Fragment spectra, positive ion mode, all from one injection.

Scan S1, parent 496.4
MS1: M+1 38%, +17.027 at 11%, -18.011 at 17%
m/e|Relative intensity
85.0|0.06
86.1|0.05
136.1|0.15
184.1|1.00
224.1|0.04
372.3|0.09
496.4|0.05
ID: Ion formula probably C28H50NO6+. This spectrum alone may not be enough to confirm it. Observed at 2.6 min.

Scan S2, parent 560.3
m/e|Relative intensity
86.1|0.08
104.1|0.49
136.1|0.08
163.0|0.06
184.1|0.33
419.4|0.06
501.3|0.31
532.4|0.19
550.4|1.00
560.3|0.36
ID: Ion formula probably C26H52NNaO8P+. Observed at 2.7 min.

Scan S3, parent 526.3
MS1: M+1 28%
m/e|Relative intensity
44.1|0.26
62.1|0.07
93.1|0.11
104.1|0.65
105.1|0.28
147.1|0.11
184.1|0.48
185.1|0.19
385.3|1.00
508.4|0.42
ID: Ion formula probably C24H49NO9P+. Likely class: Glycerophospholipids. Observed at 2.8 min.

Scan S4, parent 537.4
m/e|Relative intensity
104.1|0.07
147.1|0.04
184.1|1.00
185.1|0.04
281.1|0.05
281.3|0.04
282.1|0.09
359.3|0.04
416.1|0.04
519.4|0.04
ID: Tentatively the lipid LPC 18:2 (C26H50NO7P, [M+NH4]+). Observed at 2.9 min.

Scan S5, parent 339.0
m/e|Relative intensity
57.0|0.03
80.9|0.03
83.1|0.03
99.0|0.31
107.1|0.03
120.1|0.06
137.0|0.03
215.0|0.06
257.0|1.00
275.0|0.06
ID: Likely inorganic or metal-containing ion. Observed at 3.0 min.

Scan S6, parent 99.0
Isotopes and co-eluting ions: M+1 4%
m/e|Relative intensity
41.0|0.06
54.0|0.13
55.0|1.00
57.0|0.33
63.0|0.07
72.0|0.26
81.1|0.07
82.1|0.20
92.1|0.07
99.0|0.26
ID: Likely inorganic or metal-containing ion. Observed at 3.0 min.

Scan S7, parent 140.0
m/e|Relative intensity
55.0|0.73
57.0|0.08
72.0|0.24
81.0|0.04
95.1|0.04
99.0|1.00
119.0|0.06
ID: Likely inorganic or metal-containing ion. Observed at 3.0 min.

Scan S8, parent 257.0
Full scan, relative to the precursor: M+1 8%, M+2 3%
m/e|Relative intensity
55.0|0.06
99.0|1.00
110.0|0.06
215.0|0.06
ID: Likely inorganic or metal-containing ion. A better scan would help confirm this. Observed at 3.0 min.

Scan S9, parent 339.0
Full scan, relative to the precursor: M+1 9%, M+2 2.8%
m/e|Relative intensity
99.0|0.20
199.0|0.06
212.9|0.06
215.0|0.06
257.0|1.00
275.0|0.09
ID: Likely inorganic or metal-containing ion. A better scan would help confirm this. Observed at 3.0 min.

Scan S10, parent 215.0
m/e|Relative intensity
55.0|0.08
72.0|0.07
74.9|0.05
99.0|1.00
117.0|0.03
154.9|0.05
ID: Likely inorganic or metal-containing ion. Observed at 3.0 min.

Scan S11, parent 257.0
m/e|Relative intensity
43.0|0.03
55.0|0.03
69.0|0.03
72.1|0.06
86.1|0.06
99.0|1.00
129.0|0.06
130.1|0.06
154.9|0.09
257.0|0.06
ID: Likely inorganic or metal-containing ion. A better scan would help confirm this. Observed at 3.0 min.

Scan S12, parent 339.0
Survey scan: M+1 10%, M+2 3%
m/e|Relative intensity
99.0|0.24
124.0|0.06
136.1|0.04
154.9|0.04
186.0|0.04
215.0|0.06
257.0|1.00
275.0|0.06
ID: Likely inorganic or metal-containing ion. Observed at 3.1 min.

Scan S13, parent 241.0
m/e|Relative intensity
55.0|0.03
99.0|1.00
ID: Likely inorganic or metal-containing ion. Observed at 3.1 min.

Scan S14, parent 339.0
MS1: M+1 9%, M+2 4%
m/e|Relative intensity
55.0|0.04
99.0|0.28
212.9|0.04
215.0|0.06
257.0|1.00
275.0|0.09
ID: Likely inorganic or metal-containing ion. Observed at 3.1 min.

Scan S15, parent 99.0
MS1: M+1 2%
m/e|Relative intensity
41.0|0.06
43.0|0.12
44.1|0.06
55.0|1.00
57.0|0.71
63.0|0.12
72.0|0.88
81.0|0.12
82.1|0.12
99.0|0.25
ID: Likely inorganic or metal-containing ion. Observed at 3.1 min.

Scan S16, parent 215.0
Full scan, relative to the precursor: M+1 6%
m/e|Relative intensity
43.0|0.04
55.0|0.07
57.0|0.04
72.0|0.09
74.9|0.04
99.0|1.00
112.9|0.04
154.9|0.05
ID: Likely inorganic or metal-containing ion. Observed at 3.1 min.

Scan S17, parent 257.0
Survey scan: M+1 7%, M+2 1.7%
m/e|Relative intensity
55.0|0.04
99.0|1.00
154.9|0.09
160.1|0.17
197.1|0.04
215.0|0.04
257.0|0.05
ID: Likely inorganic or metal-containing ion. Observed at 3.1 min.

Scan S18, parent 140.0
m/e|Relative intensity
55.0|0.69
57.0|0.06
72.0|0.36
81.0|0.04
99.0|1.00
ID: Likely inorganic or metal-containing ion. Observed at 3.1 min.

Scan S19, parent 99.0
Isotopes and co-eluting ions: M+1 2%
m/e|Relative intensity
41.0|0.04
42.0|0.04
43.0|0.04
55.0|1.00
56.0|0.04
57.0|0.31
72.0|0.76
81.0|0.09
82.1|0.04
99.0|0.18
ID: Likely inorganic or metal-containing ion. Observed at 3.1 min.

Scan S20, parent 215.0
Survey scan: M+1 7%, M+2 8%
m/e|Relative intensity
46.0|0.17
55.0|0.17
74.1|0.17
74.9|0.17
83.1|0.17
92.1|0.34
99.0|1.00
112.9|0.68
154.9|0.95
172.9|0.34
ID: Likely inorganic or metal-containing ion. A better scan would help confirm this. Observed at 3.1 min.

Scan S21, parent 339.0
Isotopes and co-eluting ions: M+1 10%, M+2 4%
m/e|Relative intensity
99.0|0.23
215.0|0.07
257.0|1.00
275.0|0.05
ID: Likely inorganic or metal-containing ion. Observed at 3.1 min.

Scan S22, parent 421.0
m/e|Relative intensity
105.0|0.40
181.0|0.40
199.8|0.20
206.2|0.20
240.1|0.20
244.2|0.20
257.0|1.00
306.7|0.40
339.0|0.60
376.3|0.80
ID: [M+Na]+ of C17H12Cl2O7; a weak lead is Geodin, COC(=O)C1=CC(=O)C=C(OC)C12Oc1c(Cl)c(C)c(Cl)c(O)c1C2=O or something close to it. Observed at 3.1 min.

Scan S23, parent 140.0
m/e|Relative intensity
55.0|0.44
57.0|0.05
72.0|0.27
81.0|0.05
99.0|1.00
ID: Likely inorganic or metal-containing ion. Observed at 3.2 min.

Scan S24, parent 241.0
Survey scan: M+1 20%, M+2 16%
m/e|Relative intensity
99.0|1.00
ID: Likely inorganic or metal-containing ion. Observed at 3.2 min.

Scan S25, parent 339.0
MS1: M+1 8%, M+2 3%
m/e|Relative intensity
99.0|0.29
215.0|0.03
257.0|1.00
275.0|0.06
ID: Likely inorganic or metal-containing ion. Observed at 3.2 min.

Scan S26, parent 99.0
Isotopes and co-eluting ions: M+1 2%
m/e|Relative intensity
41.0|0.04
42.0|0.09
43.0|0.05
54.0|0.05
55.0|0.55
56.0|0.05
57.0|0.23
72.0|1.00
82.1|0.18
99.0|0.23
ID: Likely inorganic or metal-containing ion. Observed at 3.2 min.

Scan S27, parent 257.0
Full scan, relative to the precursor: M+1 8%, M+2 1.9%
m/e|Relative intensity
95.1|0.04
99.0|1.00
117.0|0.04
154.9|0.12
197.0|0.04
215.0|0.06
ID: Likely inorganic or metal-containing ion. Observed at 3.2 min.

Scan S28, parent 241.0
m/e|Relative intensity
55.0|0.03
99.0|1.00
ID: Likely inorganic or metal-containing ion. Observed at 3.2 min.

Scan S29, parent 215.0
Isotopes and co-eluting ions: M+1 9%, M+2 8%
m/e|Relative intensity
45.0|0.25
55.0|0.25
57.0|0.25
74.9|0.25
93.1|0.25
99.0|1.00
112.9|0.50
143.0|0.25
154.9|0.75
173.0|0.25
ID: Likely inorganic or metal-containing ion. A better scan would help confirm this. Observed at 3.2 min.

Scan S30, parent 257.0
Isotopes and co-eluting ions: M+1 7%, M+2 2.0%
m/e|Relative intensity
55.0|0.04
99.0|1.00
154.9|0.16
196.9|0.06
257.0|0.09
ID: Likely inorganic or metal-containing ion. Observed at 3.2 min.

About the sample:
Source: Homo sapiens
Acquired on: ABI Sciex 6600 TripleTOF
Preparation in this study: Cells extracted with acetonitrile:methanol:water 2:2:1 with labeled internal standards, homogenized, sonicated, dried, reconstituted in 50% acetonitrile; HILIC (BEH Amide) UPLC with TripleTOF 6600 IDA, positive mode.
Strain: MCF-7
Genotype: YEATS8 knockdown
Material: breast cancer cells
Run details: sample source: MCF-7 cell; chromatography: Reversed phase; ACQUITY UPLC BEH Amide (100 x 2.1mm,1.7um)
Study: Untargeted metabolomic profile in control and YEATS4 knockdown MCF-7 cells
